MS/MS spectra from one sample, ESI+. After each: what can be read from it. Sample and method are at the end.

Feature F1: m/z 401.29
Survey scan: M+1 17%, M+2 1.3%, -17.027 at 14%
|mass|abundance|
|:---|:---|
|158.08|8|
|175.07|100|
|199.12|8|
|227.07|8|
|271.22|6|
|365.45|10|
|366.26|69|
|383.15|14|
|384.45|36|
Ion formula probably C18H37N6O4+. This spectrum alone may not be enough to confirm it. Retention 1870 s. CE 35.

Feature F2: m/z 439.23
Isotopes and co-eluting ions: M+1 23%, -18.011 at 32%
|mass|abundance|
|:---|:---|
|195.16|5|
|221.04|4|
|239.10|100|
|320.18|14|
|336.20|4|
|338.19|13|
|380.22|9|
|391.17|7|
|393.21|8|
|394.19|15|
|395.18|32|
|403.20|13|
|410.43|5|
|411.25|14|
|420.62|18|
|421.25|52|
Ion formula probably C21H36NaO8+. This spectrum alone may not be enough to confirm it. Retention 2000 s. CE 35.

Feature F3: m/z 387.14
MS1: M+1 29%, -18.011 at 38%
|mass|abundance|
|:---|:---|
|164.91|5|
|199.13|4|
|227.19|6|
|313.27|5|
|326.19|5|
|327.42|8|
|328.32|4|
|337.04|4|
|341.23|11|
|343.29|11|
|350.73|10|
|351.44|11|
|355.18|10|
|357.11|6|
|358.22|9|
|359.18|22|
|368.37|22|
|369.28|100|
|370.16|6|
Ion formula probably C21H23O7+. This spectrum alone may not be enough to confirm it. Retention 3486 s. CE 35.

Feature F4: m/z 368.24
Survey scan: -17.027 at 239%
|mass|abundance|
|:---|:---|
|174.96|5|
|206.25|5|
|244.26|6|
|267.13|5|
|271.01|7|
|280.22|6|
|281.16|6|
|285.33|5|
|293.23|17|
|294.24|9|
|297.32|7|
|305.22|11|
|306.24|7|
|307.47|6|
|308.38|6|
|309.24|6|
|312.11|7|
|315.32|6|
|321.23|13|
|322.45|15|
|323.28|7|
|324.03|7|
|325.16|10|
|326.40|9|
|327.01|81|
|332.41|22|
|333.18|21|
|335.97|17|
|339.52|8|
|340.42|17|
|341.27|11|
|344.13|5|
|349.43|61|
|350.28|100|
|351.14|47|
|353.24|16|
Ion formula probably C20H34NO5+. This spectrum alone may not be enough to confirm it. Retention 3493 s. CE 35.

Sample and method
Source: Homo sapiens
MS platform: Thermo LTQ XL
Run details: material: sweat; treatment: exercise on treadmill; method: gel loaded with 2ug_Protein; fraction: gel slice C; chromatography: Reversed phase; Easy-Spray PepMap 50µm x 150µm, 100Å, 2µm
Dataset: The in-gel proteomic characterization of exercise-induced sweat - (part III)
